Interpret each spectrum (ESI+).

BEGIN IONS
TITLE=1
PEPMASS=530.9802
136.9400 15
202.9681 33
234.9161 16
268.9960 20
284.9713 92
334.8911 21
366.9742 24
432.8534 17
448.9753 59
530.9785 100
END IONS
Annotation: Likely inorganic or metal-containing ion. Estimated probability 0.80. Retention time: 24 s.

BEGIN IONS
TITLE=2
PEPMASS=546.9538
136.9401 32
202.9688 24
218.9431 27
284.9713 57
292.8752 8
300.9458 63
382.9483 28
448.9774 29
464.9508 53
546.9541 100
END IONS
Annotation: Likely inorganic or metal-containing ion. Estimated probability 0.80. Retention time: 24 s.

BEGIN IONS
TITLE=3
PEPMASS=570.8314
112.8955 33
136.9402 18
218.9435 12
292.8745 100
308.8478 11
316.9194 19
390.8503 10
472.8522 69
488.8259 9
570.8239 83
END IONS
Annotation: Likely inorganic or metal-containing ion. Estimated probability 0.80. Retention time: 24 s.

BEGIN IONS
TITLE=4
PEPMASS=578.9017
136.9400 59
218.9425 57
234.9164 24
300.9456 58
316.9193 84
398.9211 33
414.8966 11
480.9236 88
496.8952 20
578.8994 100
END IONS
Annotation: Likely inorganic or metal-containing ion. Estimated probability 0.80. Retention time: 25 s.

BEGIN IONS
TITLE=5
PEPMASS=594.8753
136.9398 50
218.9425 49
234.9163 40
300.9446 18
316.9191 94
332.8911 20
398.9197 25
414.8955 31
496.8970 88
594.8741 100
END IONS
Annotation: Likely inorganic or metal-containing ion. Estimated probability 0.80. Retention time: 25 s.

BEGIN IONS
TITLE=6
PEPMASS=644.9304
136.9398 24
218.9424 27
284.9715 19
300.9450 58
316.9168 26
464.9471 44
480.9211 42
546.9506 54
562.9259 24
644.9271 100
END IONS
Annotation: Likely inorganic or metal-containing ion. Estimated probability 0.80. Retention time: 25 s.

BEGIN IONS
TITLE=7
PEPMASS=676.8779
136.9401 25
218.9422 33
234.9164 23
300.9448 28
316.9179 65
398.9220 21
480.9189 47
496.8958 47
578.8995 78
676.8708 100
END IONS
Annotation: Likely inorganic or metal-containing ion. Estimated probability 0.80. Retention time: 25 s.

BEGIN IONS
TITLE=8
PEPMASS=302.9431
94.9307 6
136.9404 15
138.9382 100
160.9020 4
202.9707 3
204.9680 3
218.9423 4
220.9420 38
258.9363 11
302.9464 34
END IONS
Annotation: Likely inorganic or metal-containing ion. Estimated probability 0.80. Retention time: 26 s.

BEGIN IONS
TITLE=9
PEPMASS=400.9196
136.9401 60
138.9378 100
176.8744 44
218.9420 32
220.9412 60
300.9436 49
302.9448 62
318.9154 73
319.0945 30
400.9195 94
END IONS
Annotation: Likely inorganic or metal-containing ion. Estimated probability 0.80. Retention time: 26 s.

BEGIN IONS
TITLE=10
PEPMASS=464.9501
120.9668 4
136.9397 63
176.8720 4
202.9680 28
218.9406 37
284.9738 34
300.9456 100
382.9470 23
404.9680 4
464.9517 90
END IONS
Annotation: Likely inorganic or metal-containing ion. Estimated probability 0.80. Retention time: 27 s.

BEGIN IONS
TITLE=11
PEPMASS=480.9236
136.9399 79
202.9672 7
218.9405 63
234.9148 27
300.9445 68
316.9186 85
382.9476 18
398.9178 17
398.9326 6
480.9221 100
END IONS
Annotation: Likely inorganic or metal-containing ion. Estimated probability 0.80. Retention time: 27 s.

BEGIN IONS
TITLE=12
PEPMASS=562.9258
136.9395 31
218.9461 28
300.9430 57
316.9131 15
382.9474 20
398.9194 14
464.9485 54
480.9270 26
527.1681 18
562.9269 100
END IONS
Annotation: Likely inorganic or metal-containing ion. Estimated probability 0.80. Retention time: 28 s.

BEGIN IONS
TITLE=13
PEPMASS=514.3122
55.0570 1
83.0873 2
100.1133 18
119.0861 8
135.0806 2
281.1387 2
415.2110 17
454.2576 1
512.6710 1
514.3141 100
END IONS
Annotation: Small ions: 135.0806 C9H11O+, 119.0861 C9H11+. Retention time: 30 s.

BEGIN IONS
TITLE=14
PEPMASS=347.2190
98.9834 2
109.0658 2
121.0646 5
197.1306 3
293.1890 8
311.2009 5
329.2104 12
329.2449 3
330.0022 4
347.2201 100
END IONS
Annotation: [M+H]+ of C21H30O4; a weak lead is Corticosterone, CC12CCC(=O)C=C1CCC1C2C(O)CC2(C)C(C(=O)CO)CCC12 or something close to it. Estimated probability 0.58. Retention time: 31 s.
Annotated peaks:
- 109.0658 C7H9O+
- 121.0646 C8H9O+
- 293.1890 C21H25O+
- 311.2009 C21H27O2+
- 329.2104 C21H29O3+
- 347.2201 precursor
Ranked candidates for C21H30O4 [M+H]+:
- 38% Corticosterone, CC12CCC(=O)C=C1CCC1C2C(O)CC2(C)C(C(=O)CO)CCC12
- 14% 21-Deoxycortisol, CC(=O)C1(O)CCC2C3CCC4=CC(=O)CCC4(C)C3C(O)CC21C
- 11% CC(=O)C1CCC2(O)C3C(O)CC4=CC(=O)CCC4(C)C3CCC12C
- 4% CC12CCC(=O)CC1=CCC1C2C(O)CC2(C)C(C(=O)CO)CCC12
- 33% not listed

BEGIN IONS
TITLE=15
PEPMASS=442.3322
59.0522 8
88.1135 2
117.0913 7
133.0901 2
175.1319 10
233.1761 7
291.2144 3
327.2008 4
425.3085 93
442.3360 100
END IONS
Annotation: Losses from the precursor: NH3 to 425.3085. Small ions: 117.0913 C6H13O2+. Retention time: 31 s.

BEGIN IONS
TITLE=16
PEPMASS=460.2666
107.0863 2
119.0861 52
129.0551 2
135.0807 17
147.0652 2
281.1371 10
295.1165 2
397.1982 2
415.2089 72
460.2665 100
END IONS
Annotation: Best ion formula, uncertain: C26H38NO6+. Estimated probability 0.59. Retention time: 32 s.
Annotated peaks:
- 119.0861 C9H11+
- 135.0807 C9H11O+
- 281.1371 C15H21O5+
- 460.2665 precursor

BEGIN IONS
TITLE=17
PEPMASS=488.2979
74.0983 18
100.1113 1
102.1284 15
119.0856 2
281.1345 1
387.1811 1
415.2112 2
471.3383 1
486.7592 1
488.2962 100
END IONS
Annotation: Small ions: 119.0856 C9H11+, 102.1284 C6H16N+. Retention time: 32 s.

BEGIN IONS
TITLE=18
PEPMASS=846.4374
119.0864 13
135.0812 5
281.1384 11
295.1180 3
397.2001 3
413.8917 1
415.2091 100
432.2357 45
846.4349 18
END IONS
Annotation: Small ions: 135.0812 C9H11O+, 119.0864 C9H11+. Retention time: 33 s.

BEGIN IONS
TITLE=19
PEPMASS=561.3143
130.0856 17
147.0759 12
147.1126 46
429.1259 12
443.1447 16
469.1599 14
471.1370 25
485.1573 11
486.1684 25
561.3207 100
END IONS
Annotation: Small ions: 147.1126 C6H15N2O2+, 147.0759 C5H11N2O3+. Retention time: 34 s.

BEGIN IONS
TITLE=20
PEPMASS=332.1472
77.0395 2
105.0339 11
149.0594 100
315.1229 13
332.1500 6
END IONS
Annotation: Likely Diethylene glycol dibenzoate, O=C(OCCOCCOC(=O)c1ccccc1)c1ccccc1 (C18H18O5, [M+NH4]+). Estimated probability 0.87. Retention time: 36 s.
Annotated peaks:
- 105.0339 C7H5O+ benzoyl
- 149.0594 C9H9O2+ (piece *CCOC(=O)c1ccccc1)
- 315.1229 C18H19O5+
- 332.1500 precursor
Ranked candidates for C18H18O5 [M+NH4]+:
- 87% Diethylene glycol dibenzoate, O=C(OCCOCCOC(=O)c1ccccc1)c1ccccc1
- 13% not listed

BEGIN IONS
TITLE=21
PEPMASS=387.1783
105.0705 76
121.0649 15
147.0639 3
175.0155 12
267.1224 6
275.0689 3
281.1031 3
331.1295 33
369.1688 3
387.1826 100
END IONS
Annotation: Tentatively Cc1ccc(C2OC3COC(c4ccc(C)cc4)OC3C(C(O)CO)O2)cc1 (C22H26O6, [M+H]+). Estimated probability 0.51. Retention time: 36 s.
Annotated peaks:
- 105.0705 C8H9+
- 121.0649 C8H9O+
- 267.1224 C14H19O5+
- 387.1826 precursor
Ranked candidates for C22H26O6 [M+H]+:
- 51% Cc1ccc(C2OC3COC(c4ccc(C)cc4)OC3C(C(O)CO)O2)cc1
- 5% Cc1ccc(C2OCC(C(O)C(O)C3COC(c4ccc(C)cc4)O3)O2)cc1
- 44% not listed

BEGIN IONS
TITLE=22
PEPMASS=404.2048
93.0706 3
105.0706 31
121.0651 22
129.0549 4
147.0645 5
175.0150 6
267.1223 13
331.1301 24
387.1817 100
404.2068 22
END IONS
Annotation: Best ion formula, uncertain: C22H30NO6+. Estimated probability 0.57. Retention time: 36 s.
Annotated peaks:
- 105.0706 C8H9+
- 121.0651 C8H9O+
- 147.0645 C6H11O4+
- 267.1223 C14H19O5+
- 387.1817 C22H27O6+
- 404.2068 precursor
Ranked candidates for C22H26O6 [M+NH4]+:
- 46% Cc1ccc(C2OC3COC(c4ccc(C)cc4)OC3C(C(O)CO)O2)cc1
- 54% not listed

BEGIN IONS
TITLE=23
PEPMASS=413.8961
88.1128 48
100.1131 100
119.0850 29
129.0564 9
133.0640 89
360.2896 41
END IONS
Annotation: Small ions: 119.0850 C9H11+, 88.1128 C5H14N+. Retention time: 37 s.

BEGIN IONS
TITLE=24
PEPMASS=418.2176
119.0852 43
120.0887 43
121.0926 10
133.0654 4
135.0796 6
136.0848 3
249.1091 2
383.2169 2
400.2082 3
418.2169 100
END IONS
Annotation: Small ions: 119.0852 C9H11+. Ranked ion formulas (unconfirmed): C18H32N3O8+ (score 0.11, explains 67%). Retention time: 39 s.

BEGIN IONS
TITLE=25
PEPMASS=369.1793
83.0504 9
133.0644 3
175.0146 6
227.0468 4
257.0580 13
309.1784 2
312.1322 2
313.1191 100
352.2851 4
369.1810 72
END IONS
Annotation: Losses from the precursor: C4H8 to 313.1191. Ranked ion formulas (unconfirmed): C19H30O5P+ (score 0.45, explains 63%). Retention time: 46 s.

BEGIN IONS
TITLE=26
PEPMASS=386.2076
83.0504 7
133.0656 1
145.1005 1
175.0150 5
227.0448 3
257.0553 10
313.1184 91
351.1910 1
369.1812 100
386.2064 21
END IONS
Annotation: Best ion formula, uncertain: C19H33NO5P+. Estimated probability 0.57. Retention time: 46 s.
Annotated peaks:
- 175.0150 C6H8O4P+
- 313.1184 C15H22O5P+
- 369.1812 C19H30O5P+
- 386.2064 precursor

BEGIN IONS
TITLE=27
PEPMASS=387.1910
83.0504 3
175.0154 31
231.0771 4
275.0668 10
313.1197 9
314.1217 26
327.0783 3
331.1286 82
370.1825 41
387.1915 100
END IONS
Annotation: Best ion formula, uncertain: C21H27N2O5+. This scan alone may not settle the call. Estimated probability 0.60. Retention time: 46 s.
Annotated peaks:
- 231.0771 C12H11N2O3+
- 275.0668 C13H11N2O5+
- 313.1197 C17H17N2O4+
- 331.1286 C17H19N2O5+
- 387.1915 precursor

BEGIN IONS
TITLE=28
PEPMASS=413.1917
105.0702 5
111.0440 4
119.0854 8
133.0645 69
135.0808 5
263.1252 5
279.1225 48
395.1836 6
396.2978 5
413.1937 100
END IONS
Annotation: Likely formula C24H28O6 ([M+H]+, ion C24H29O6+). Estimated probability 0.88. Retention time: 47 s.
Annotated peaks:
- 105.0702 C8H9+
- 111.0440 C6H7O2+
- 119.0854 C9H11+
- 133.0645 C9H9O+
- 135.0808 C9H11O+
- 279.1225 C15H19O5+
- 395.1836 C24H27O5+
- 413.1937 precursor

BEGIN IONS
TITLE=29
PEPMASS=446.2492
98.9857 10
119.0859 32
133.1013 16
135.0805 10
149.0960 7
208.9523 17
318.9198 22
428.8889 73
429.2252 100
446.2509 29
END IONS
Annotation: Losses from the precursor: NH3 to 429.2252. Small ions: 133.1013 C10H13+, 119.0859 C9H11+. Retention time: 49 s.

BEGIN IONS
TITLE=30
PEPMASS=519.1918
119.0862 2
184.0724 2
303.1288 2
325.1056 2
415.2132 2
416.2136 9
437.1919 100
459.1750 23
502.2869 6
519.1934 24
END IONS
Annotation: Losses from the precursor: C2H4O2 to 459.1750. Ranked ion formulas (unconfirmed): C23H32N2NaO10+ (score 0.30, explains 83%). Retention time: 50 s.

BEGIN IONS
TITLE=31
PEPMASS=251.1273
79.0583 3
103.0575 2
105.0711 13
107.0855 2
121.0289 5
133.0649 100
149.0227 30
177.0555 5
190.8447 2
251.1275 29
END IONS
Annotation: Likely formula C14H18O4 ([M+H]+, ion C14H19O4+). Estimated probability 0.81. Retention time: 51 s.
Annotated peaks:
- 121.0289 C7H5O2+
- 133.0649 C9H9O+
- 149.0227 C8H5O3+
- 177.0555 C10H9O3+
- 251.1275 precursor

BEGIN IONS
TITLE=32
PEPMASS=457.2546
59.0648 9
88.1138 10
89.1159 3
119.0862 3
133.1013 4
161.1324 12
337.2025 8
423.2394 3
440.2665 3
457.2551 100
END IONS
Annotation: Small ions: 161.1324 C12H17+, 133.1013 C10H13+, 119.0862 C9H11+. Retention time: 52 s.

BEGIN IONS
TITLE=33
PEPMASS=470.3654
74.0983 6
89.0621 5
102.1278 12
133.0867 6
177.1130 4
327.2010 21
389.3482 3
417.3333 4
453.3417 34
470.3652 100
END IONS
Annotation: Losses from the precursor: NH3 to 453.3417. Small ions: 133.0867 C6H13O3+, 102.1278 C6H16N+. Often a marker: 133.0867 (polyethylene glycol unit); isomers are possible. Retention time: 52 s.

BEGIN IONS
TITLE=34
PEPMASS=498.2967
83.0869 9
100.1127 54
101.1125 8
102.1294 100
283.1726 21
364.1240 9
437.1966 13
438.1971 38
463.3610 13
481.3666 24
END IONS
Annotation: Small ions: 100.1127 C6H14N+. Retention time: 53 s.

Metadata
Source: Rattus norvegicus
Sex: Male
Time: 14 week of age
Strain: low capacity runner (LCR)
Method: RP LC-QTOF
Material: plasma
Treatment: untrained control
Project: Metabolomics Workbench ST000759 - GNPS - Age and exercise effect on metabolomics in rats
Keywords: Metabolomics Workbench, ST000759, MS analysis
